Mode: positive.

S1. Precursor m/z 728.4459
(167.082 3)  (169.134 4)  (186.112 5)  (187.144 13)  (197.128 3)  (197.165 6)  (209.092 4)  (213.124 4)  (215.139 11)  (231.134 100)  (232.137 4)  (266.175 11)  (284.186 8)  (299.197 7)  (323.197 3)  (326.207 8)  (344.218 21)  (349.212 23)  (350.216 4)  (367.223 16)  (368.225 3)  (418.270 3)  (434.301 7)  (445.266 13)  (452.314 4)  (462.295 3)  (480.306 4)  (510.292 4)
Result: Ranked ion formulas (unconfirmed): C38H63N3NaO9+ 0.75. The first would be C38H63N3O9 as [M+Na]+. If C38H63N3NaO9+: main product ions: 434.301 C24H40N3O4+, 367.223 C19H31N2O5+, 349.212 C19H29N2O4+, 344.218 C16H30N3O5+, 326.207 C16H28N3O4+, 299.197 C15H27N2O4+, 284.186 C15H26NO4+, 266.175 C15H24NO3+, 231.134 C10H19N2O4+, 215.139 C10H19N2O3+, 209.092 C10H13N2O3+, 197.165 C11H21N2O+, 187.144 C9H19N2O2+, 186.112 C9H16NO3+. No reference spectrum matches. It comes off at 5.2 min.

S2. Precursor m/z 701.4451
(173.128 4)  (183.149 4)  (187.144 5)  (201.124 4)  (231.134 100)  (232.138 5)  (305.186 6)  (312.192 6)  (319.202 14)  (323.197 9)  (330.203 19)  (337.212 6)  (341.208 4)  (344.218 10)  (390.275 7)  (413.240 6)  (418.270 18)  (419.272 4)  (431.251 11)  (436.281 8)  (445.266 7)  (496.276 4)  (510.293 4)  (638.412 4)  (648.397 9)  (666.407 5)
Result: Formula: undetermined. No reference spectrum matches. It comes off at 5.2 min.

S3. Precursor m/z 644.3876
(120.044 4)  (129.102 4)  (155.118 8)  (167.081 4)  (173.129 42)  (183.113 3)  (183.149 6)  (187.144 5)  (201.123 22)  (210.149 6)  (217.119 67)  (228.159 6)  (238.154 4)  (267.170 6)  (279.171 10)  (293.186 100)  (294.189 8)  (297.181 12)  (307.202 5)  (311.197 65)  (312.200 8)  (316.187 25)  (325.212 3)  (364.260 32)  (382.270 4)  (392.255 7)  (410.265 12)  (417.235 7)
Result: Ion C30H54N5O10+, likely [M+H]+ of C30H53N5O10; structure open. (p = 0.75). It comes off at 5.2 min.
Annotated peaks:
129.102: C6H13N2O+
155.118: C8H15N2O+
167.081: C8H11N2O2+
173.129: C8H17N2O2+
183.149: C10H19N2O+
187.144: C9H19N2O2+
210.149: C12H20NO2+
217.119: C9H17N2O4+
228.159: C12H22NO3+
238.154: C12H20N3O2+
267.170: C14H23N2O3+
279.171: C15H23N2O3+
293.186: C16H25N2O3+
297.181: C15H25N2O4+
307.202: C17H27N2O3+
311.197: C16H27N2O4+
316.187: C14H26N3O5+
364.260: C20H34N3O3+
392.255: C21H34N3O4+
410.265: C21H36N3O5+
417.235: C18H33N4O7+

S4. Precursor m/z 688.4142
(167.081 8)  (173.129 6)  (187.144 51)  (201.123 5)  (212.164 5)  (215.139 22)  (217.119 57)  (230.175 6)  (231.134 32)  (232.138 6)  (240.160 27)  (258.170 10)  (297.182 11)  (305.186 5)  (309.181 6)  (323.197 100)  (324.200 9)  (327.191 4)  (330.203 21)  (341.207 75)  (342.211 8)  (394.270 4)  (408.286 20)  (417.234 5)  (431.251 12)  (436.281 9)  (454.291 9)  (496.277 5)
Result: Small ions: 173.129 C8H17N2O2+, 167.081 C8H11N2O2+. Ranked ion formulas (unconfirmed): C32H58N5O11+ 0.20. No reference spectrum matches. It comes off at 5.3 min.

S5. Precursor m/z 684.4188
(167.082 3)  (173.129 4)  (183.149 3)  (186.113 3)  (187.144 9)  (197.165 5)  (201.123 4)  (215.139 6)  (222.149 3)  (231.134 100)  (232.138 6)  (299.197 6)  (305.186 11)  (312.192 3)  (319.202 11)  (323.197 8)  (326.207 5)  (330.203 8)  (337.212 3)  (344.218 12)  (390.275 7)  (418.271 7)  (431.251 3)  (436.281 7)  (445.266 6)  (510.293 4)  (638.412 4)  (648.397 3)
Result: Ion formula probably C33H58N5O10+. (p = 0.66). It comes off at 5.3 min.
Annotated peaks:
187.144: C9H19N2O2+
197.165: C11H21N2O+
215.139: C10H19N2O3+
231.134: C10H19N2O4+
299.197: C15H27N2O4+
305.186: C17H25N2O3+
319.202: C18H27N2O3+
323.197: C17H27N2O4+
326.207: C16H28N3O4+
330.203: C15H28N3O5+
344.218: C16H30N3O5+
390.275: C22H36N3O3+
418.271: C23H36N3O4+
436.281: C23H38N3O5+
445.266: C20H37N4O7+

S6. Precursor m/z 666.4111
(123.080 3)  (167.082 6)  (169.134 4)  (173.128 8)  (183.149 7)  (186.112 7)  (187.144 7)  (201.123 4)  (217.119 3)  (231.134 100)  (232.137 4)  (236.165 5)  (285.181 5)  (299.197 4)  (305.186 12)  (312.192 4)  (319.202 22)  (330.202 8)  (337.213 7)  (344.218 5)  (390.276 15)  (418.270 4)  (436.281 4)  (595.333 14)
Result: Small ions: 173.128 C8H17N2O2+, 167.082 C8H11N2O2+. Ranked ion formulas (unconfirmed): C38H56N3O7+ 0.22. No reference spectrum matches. It comes off at 5.3 min.

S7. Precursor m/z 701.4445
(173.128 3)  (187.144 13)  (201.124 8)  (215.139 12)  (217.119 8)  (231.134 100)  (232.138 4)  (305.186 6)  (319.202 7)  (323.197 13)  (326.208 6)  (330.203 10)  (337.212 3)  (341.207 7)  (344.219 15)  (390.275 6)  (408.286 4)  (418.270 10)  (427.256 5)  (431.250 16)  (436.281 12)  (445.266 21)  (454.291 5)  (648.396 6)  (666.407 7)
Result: Formula: undetermined. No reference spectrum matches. It comes off at 5.3 min.

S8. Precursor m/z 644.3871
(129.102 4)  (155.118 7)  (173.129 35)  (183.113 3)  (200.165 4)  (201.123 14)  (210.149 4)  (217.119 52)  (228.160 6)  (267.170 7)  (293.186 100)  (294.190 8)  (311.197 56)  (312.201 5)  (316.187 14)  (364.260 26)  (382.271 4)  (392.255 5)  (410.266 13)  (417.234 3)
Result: Ion C30H54N5O10+, likely [M+H]+ of C30H53N5O10; structure open. (p = 0.75). It comes off at 5.3 min.
Annotated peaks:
129.102: C6H13N2O+
155.118: C8H15N2O+
173.129: C8H17N2O2+
217.119: C9H17N2O4+
228.160: C12H22NO3+
267.170: C14H23N2O3+
293.186: C16H25N2O3+
311.197: C16H27N2O4+
316.187: C14H26N3O5+
364.260: C20H34N3O3+
382.271: C20H36N3O4+
392.255: C21H34N3O4+
410.266: C21H36N3O5+

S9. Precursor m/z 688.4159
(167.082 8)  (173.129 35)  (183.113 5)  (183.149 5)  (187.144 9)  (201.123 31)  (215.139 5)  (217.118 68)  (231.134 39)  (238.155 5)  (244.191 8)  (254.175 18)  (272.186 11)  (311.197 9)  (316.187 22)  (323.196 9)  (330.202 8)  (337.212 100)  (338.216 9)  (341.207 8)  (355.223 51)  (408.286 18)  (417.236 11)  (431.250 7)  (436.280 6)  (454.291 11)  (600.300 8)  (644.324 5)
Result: Small ions: 173.129 C8H17N2O2+, 167.082 C8H11N2O2+. Formula: undetermined. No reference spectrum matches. It comes off at 5.4 min.

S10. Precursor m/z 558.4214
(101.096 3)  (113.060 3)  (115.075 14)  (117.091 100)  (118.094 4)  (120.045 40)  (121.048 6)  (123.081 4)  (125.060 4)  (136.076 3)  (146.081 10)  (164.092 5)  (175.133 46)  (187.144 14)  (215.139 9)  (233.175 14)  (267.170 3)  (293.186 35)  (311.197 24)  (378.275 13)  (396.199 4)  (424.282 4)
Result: Ion formula probably C27H60NO10+. Likely class: Organooxygen compounds. (p = 0.58). It comes off at 5.5 min.
Annotated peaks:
115.075: C6H11O2+
117.091: C6H13O2+
123.081: C8H11O+
164.092: C6H14NO4+
175.133: C9H19O3+
233.175: C12H25O4+

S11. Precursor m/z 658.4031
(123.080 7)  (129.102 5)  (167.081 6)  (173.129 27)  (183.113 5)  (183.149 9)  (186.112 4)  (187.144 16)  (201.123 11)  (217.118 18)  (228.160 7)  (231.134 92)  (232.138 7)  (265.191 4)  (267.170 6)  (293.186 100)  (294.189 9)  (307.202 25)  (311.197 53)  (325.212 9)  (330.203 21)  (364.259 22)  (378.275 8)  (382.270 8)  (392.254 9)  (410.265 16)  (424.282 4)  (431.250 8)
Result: Ranked ion formulas (unconfirmed): C31H56N5O10+ 0.61. The first would be C31H55N5O10 as [M+H]+. If C31H56N5O10+: peaks explained: 431.250 C19H35N4O7+, 410.265 C21H36N3O5+, 392.254 C21H34N3O4+, 382.270 C20H36N3O4+, 378.275 C21H36N3O3+, 364.259 C20H34N3O3+, 330.203 C15H28N3O5+, 325.212 C17H29N2O4+, 311.197 C16H27N2O4+, 307.202 C17H27N2O3+, 293.186 C16H25N2O3+, 267.170 C14H23N2O3+, 265.191 C15H25N2O2+, 231.134 C10H19N2O4+, 228.160 C12H22NO3+, 217.118 C9H17N2O4+, 187.144 C9H19N2O2+, 186.112 C9H16NO3+, 183.149 C10H19N2O+, 183.113 C9H15N2O2+, 173.129 C8H17N2O2+, 167.081 C8H11N2O2+, 129.102 C6H13N2O+, 123.080 C8H11O+. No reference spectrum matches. It comes off at 5.5 min.

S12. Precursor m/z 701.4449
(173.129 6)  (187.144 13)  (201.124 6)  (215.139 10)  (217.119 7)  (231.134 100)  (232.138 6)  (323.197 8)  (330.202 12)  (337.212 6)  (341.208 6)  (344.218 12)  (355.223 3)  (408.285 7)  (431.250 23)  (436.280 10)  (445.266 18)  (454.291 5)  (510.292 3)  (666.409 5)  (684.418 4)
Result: Ranked ion formulas (unconfirmed): C33H61N6O10+ 0.51. If C33H61N6O10+: main product ions: 684.418 C33H58N5O10+, 666.409 C33H56N5O9+, 454.291 C23H40N3O6+, 445.266 C20H37N4O7+, 436.280 C23H38N3O5+, 431.250 C19H35N4O7+, 408.285 C22H38N3O4+, 344.218 C16H30N3O5+, 337.212 C18H29N2O4+, 330.202 C15H28N3O5+, 323.197 C17H27N2O4+, 231.134 C10H19N2O4+, 217.119 C9H17N2O4+, 215.139 C10H19N2O3+, 187.144 C9H19N2O2+, 173.129 C8H17N2O2+. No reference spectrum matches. It comes off at 5.5 min.

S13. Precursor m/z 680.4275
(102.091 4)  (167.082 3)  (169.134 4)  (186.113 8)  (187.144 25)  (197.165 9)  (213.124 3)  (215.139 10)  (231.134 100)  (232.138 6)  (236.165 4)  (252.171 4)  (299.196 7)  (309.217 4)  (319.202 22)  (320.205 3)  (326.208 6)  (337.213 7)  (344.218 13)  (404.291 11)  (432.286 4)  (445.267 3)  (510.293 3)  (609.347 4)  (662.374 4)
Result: Ranked ion formulas (unconfirmed): C39H58N3O7+ 0.24. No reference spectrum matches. It comes off at 5.5 min.

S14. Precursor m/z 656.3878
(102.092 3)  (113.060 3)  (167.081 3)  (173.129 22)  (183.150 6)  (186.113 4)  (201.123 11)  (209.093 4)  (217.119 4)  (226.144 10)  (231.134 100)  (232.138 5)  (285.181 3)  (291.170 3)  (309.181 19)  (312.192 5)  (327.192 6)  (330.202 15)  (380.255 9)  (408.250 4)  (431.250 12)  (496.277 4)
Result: Ranked ion formulas (unconfirmed): C34H55N3NaO8+ 0.73; C31H54N5O10+ 0.09. The first would be C34H55N3O8 as [M+Na]+. If C34H55N3NaO8+: fragment formulas: 431.250 C22H36N2NaO5+, 330.202 C15H28N3O5+, 327.192 C16H27N2O5+, 312.192 C15H26N3O4+, 309.181 C16H25N2O4+, 231.134 C10H19N2O4+, 226.144 C12H20NO3+, 209.093 C10H13N2O3+, 186.113 C9H16NO3+, 183.150 C10H19N2O+, 173.129 C8H17N2O2+. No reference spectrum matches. It comes off at 5.5 min.

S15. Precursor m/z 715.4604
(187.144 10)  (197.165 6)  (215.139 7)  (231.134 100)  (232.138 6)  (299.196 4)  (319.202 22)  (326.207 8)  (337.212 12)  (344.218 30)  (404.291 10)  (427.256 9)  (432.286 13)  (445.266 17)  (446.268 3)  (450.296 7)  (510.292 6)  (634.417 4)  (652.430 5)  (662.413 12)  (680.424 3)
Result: Ion C34H63N6O10+, likely [M+NH4]+ of C34H59N5O10; structure open. (p = 0.88). It comes off at 5.5 min.
Annotated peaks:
187.144: C9H19N2O2+
197.165: C11H21N2O+
215.139: C10H19N2O3+
231.134: C10H19N2O4+
299.196: C15H27N2O4+
319.202: C18H27N2O3+
326.207: C16H28N3O4+
337.212: C18H29N2O4+
344.218: C16H30N3O5+
404.291: C23H38N3O3+
427.256: C20H35N4O6+
432.286: C24H38N3O4+
445.266: C20H37N4O7+
450.296: C24H40N3O5+
510.292: C24H40N5O7+
634.417: C33H56N5O7+ (loss of CH7NO3)
652.430: C33H58N5O8+ (loss of CH5NO2)
662.413: C34H56N5O8+ (loss of 2 H2O + NH3)

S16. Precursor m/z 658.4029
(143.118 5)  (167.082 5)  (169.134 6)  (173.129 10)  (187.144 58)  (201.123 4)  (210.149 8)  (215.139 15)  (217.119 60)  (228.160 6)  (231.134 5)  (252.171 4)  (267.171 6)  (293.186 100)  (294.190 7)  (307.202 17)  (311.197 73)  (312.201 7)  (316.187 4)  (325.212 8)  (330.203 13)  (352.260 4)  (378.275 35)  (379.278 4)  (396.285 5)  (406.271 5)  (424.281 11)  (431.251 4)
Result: Ranked ion formulas (unconfirmed): C34H57N3NaO8+ 0.75; C31H56N5O10+ 0.11. The first would be C34H57N3O8 as [M+Na]+. If C34H57N3NaO8+: fragments: 431.251 C22H36N2NaO5+, 396.285 C21H38N3O4+, 378.275 C21H36N3O3+, 352.260 C19H34N3O3+, 330.203 C15H28N3O5+, 325.212 C17H29N2O4+, 311.197 C16H27N2O4+, 307.202 C17H27N2O3+, 293.186 C16H25N2O3+, 267.171 C14H23N2O3+, 252.171 C13H22N3O2+, 231.134 C10H19N2O4+, 228.160 C12H22NO3+, 217.119 C9H17N2O4+, 215.139 C10H19N2O3+, 210.149 C12H20NO2+, 187.144 C9H19N2O2+, 173.129 C8H17N2O2+, 169.134 C9H17N2O+, 167.082 C8H11N2O2+, 143.118 C7H15N2O+. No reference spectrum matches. It comes off at 5.6 min.

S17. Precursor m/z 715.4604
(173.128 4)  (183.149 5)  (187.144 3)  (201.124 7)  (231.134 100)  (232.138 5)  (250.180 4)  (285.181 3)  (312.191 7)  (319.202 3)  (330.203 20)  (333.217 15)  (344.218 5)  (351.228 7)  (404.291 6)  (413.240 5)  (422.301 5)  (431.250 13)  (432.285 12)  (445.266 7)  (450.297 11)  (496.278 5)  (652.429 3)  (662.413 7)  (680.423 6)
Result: Ion C34H63N6O10+, likely [M+NH4]+ of C34H59N5O10; structure open. (p = 0.90). It comes off at 5.6 min.
Annotated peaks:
183.149: C10H19N2O+
231.134: C10H19N2O4+
312.191: C15H26N3O4+
330.203: C15H28N3O5+
333.217: C19H29N2O3+
344.218: C16H30N3O5+
404.291: C23H38N3O3+
413.240: C19H33N4O6+
422.301: C23H40N3O4+
431.250: C19H35N4O7+
432.285: C24H38N3O4+
445.266: C20H37N4O7+
450.297: C24H40N3O5+
662.413: C34H56N5O8+ (loss of 2 H2O + NH3)
680.423: C34H58N5O9+ (loss of H2O + NH3)

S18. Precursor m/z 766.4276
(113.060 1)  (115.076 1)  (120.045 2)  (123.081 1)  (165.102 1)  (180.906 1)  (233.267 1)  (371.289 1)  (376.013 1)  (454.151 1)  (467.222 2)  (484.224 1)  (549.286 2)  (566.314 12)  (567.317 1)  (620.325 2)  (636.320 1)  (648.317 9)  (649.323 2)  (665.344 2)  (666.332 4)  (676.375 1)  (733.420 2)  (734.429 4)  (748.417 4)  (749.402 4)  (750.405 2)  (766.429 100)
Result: Mass differences fit NH3 to 749.402, H2O to 748.417. Small ions: 165.102 C9H13N2O+, 123.081 C8H11O+, 115.076 C6H11O2+, 113.060 C6H9O2+. Formula: undetermined. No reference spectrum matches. It comes off at 5.7 min.

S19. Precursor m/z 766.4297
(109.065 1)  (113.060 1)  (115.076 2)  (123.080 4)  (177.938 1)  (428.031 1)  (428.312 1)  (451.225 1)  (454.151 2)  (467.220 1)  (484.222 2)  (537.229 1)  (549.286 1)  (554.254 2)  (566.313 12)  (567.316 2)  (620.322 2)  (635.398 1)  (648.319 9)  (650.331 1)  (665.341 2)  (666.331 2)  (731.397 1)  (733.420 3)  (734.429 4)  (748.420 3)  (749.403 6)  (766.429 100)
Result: Mass differences fit NH3 to 749.403, H2O to 748.420. Small ions: 123.080 C8H11O+, 115.076 C6H11O2+, 113.060 C6H9O2+, 109.065 C7H9O+. Formula: undetermined. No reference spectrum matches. It comes off at 5.7 min.

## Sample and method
Species: Streptomyces sp.
Acquired on: Q Exactive
Method: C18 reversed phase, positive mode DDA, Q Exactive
Material: culture extract
Time: 14 days
Extract: methanol
Medium: ISP-2 agar
Title: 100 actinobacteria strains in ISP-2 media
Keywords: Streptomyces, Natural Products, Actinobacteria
